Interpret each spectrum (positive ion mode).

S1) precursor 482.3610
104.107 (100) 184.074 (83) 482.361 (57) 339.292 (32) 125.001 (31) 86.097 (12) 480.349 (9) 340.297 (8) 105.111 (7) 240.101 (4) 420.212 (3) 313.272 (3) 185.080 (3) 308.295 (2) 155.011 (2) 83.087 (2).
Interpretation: Likely the lipid LPC O-16:0 (C24H52NO6P, [M+H]+). Confidence 0.75. Eluted at 394 s.
Fragment ions: 86.097: C5H12N+; 104.107: C5H14NO+; 125.001: C2H6O4P+; 184.074: C5H15NO4P+; 240.101: C8H19NO5P+; 339.292: C21H39O3+; 482.361: precursor

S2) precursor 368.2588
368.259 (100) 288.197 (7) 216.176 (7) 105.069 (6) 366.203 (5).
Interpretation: Ion formula probably C24H34NO2+. Confidence 0.83. Eluted at 407 s.
Fragment ions: 105.069: C8H9+; 216.176: C15H22N+; 288.197: C18H26NO2+ (loss of C6H8); 368.259: precursor
Chance of each structure for C24H33NO2 [M+H]+: COc1ccc(C2(CCNC(C)c3ccccc3)CCOC(C)(C)C2)cc1 (12%); other (88%)

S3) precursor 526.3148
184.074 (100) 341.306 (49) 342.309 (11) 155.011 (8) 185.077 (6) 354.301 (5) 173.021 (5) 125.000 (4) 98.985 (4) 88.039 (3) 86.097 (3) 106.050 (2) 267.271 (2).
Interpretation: A weak lead: LPS 18:0, C24H48NO9P, [M+H]+. Confidence 0.57. Eluted at 415 s.
Fragment ions: 125.000: C2H6O4P+; 155.011: C3H8O5P+; 173.021: C3H10O6P+; 184.074: C5H15NO4P+; 341.306: C21H41O3+; 354.301: C21H40NO3+

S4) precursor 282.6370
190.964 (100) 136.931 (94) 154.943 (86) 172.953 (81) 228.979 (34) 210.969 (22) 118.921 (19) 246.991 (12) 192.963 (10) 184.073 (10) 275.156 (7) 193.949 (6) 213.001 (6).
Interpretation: Reads as inorganic or metal-containing ion. Confidence 0.80. Eluted at 417 s.

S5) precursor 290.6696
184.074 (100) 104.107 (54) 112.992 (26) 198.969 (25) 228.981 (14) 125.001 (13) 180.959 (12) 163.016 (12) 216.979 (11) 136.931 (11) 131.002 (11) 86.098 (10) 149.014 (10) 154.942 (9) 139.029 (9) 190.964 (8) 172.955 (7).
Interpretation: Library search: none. Formula: undetermined. Low-mass fragments fit 86.098 C5H12N+. Eluted at 422 s.

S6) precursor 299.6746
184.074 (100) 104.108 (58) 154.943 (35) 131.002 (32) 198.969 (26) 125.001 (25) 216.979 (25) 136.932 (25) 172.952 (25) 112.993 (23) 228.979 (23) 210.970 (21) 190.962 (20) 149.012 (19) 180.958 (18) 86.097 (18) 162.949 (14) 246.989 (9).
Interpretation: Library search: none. Formula: undetermined. Low-mass fragments fit 86.097 C5H12N+. Eluted at 422 s.

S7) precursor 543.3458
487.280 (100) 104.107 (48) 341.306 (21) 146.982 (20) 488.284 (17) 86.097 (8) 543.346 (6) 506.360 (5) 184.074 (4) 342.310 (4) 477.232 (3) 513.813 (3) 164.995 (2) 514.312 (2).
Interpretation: A weak lead: LPS 18:0, C24H48NO9P, [M+NH4]+. This ion alone may not settle the call. Confidence 0.65. Eluted at 422 s.
Fragment ions: 86.097: C5H12N+; 104.107: C5H14NO+; 184.074: C5H15NO4P+; 341.306: C21H41O3+; 487.280: C20H44N2O9P+ (loss of C4H8); 543.346: precursor

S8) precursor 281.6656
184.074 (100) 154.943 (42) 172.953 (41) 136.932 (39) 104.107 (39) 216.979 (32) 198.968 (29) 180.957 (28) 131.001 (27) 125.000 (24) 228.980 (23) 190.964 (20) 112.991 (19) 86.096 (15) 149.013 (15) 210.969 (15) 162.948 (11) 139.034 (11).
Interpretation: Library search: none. Formula: undetermined. Eluted at 423 s.

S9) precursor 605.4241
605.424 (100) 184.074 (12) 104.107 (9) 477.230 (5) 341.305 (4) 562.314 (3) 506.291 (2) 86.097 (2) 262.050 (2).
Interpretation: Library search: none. Formula: undetermined. Low-mass fragments fit 104.107 C5H14NO+, 86.097 C5H12N+. Eluted at 429 s.

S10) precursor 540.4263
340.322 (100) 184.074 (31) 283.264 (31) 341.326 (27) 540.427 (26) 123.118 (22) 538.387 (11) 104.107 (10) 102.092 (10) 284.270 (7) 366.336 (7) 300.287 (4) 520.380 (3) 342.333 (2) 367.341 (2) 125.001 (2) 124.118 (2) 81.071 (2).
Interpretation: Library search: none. Formula: undetermined. Low-mass fragments fit 123.118 C9H15+, 104.107 C5H14NO+. Eluted at 440 s.

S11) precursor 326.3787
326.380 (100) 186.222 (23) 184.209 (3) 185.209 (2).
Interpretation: Likely Didecyl-dimethylammonium, CCCCCCCCCC[N+](C)(C)CCCCCCCCCC or a close isomer (C22H48N, [M]+). Confidence 0.83. Eluted at 440 s.
Fragment ions: 186.222: C12H28N+; 326.380: precursor
Chance of each structure for C22H48N [M]+: Didecyl-dimethylammonium, CCCCCCCCCC[N+](C)(C)CCCCCCCCCC (83%); other (17%)

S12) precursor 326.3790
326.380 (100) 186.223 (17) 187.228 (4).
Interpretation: Didecyl-dimethylammonium, CCCCCCCCCC[N+](C)(C)CCCCCCCCCC or a close isomer (C22H48N, [M]+). Confidence 0.96. Eluted at 441 s.
Fragment ions: 186.223: C12H28N+; 326.380: precursor
Chance of each structure for C22H48N [M]+: Didecyl-dimethylammonium, CCCCCCCCCC[N+](C)(C)CCCCCCCCCC (96%); other (4%)

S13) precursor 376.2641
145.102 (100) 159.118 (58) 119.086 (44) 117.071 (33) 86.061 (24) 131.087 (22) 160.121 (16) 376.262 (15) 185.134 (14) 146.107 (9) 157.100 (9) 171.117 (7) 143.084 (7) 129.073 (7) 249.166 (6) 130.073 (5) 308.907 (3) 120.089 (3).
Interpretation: Likely formula C26H33NO ([M+H]+, ion C26H34NO+). Confidence 0.88. Eluted at 446 s.
Fragment ions: 86.061: C4H8NO+; 117.071: C9H9+; 119.086: C9H11+; 131.087: C10H11+; 145.102: C11H13+; 159.118: C12H15+; 171.117: C13H15+; 185.134: C14H17+; 249.166: C19H21+; 376.262: precursor

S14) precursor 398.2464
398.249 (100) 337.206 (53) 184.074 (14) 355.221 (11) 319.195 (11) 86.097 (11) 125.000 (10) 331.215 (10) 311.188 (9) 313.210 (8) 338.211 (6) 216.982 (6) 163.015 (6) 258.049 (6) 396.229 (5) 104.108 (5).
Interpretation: Ion formula C26H33NNaO+; adduct and structure open. This ion alone may not settle the call. Eluted at 448 s.

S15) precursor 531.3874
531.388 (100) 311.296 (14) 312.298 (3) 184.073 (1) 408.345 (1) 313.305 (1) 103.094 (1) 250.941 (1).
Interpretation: Likely formula C27H56O8 ([M+Na]+, ion C27H56NaO8+). This ion alone may not settle the call. Confidence 0.71. Eluted at 453 s.
Fragment ions: 311.296: C20H39O2+; 531.388: precursor

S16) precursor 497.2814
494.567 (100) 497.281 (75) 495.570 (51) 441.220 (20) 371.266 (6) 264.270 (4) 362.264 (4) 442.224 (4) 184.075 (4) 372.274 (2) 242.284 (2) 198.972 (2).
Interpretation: Ion formula probably C24H41N4O5S+. This scan alone may not settle the call. Some main peaks are unassigned, so the spectrum may be mixed. Eluted at 464 s.

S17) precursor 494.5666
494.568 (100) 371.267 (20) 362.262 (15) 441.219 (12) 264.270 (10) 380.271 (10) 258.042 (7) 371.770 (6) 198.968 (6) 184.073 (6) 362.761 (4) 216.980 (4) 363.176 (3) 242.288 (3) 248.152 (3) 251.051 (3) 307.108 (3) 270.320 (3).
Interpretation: Ion formula probably C34H72N+. Eluted at 466 s.

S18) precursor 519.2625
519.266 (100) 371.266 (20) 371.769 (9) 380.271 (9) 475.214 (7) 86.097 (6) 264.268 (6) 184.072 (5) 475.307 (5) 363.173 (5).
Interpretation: Ion formula probably C24H40N4NaO5S+. This ion alone may not settle the call. Confidence 0.66. Eluted at 468 s.
Fragment ions: 86.097: C5H12N+; 184.072: C7H10N3O3+; 475.214: C22H34N3NaO5S+•; 519.266: precursor

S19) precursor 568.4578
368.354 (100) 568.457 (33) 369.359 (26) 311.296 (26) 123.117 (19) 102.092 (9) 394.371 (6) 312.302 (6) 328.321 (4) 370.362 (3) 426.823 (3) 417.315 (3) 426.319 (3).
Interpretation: Likely formula C33H61NO6 ([M+H]+, ion C33H62NO6+). Confidence 0.88. Eluted at 478 s.
Fragment ions: 102.092: C5H12NO+; 123.117: C9H15+; 311.296: C20H39O2+; 328.321: C20H42NO2+; 368.354: C23H46NO2+; 394.371: C25H48NO2+; 568.457: precursor
Chance of each structure for C33H61NO6 [M+H]+: CCCCCCCCCCCCCCCCCC(=O)OCCN1C(C)(C)CC(OC(=O)CCC(=O)O)CC1(C)C (in silico) (22%); other (78%)

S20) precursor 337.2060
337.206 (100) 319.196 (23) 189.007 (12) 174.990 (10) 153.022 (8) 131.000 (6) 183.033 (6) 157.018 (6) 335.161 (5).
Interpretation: Likely formula C19H29ClN2O ([M+H]+, ion C19H30ClN2O+). This scan alone may not settle the call. Confidence 0.72. Eluted at 479 s.
Fragment ions: 131.000: C4H4ClN2O+; 153.022: C7H6ClN2+; 157.018: C6H6ClN2O+; 183.033: C8H8ClN2O+; 319.196: C19H28ClN2+ (loss of H2O); 337.206: precursor
Chance of each structure for C19H29ClN2O [M+H]+: CN1CCN(CC(c2cccc(Cl)c2)C2(O)CCCCC2)CC1 (37%); other (63%)

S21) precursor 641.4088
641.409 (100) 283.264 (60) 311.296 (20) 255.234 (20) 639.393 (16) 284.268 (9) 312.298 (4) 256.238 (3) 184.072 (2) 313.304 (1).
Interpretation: Ion formula probably C36H58NaO8+. This scan alone may not settle the call. Confidence 0.66. Eluted at 502 s.
Fragment ions: 255.234: C16H31O2+; 283.264: C18H35O2+; 311.296: C20H39O2+; 641.409: precursor

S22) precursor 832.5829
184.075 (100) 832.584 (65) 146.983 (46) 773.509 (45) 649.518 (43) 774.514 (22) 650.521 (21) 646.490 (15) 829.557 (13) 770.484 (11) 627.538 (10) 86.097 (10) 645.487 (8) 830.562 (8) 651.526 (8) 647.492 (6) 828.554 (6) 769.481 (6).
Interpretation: Ion formula probably C46H84NNaO8P+. Class: Glycerophospholipids. Confidence 0.61. Eluted at 505 s.
Fragment ions: 86.097: C5H12N+; 146.983: C2H5NaO4P+; 773.509: C43H75NaO8P+ (loss of C3H9N); 832.584: precursor

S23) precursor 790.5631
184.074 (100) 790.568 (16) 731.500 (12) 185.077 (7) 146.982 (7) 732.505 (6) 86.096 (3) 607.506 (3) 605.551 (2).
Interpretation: Likely formula C42H80NO10P ([M+H]+, ion C42H81NO10P+). Class: Glycerophospholipids. This scan alone may not settle the call. Confidence 0.84. Eluted at 506 s.
Fragment ions: 184.074: C5H15NO4P+; 790.568: precursor

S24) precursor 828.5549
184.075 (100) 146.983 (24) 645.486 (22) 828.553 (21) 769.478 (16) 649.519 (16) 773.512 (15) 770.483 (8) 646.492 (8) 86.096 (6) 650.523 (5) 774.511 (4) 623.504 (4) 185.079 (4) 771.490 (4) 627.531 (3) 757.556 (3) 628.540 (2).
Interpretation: Ion formula probably C46H80NNaO8P+. Class: Glycerophospholipids. Confidence 0.89. Eluted at 517 s.
Fragment ions: 86.096: C5H12N+; 146.983: C2H5NaO4P+; 769.478: C43H71NaO8P+ (loss of C3H9N); 828.553: precursor

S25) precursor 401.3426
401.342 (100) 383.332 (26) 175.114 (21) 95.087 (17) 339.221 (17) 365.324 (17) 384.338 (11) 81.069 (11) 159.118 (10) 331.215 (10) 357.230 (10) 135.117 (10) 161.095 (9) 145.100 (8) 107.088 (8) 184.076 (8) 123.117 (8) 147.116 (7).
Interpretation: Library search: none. Formula: undetermined. Losses from the precursor: H2O to 383.332, 2 H2O to 365.324. Low-mass fragments fit 159.118 C12H15+, 135.117 C10H15+, 123.117 C9H15+, 95.087 C7H11+. Eluted at 530 s.

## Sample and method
Source: Mus musculus
Acquired on: impact
Preparation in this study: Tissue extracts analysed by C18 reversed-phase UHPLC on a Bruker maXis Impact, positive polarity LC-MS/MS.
Run details: treatment: Trichomonas colonization; method: C18 RP-UHPLC positive maXis Impact; material: cervix
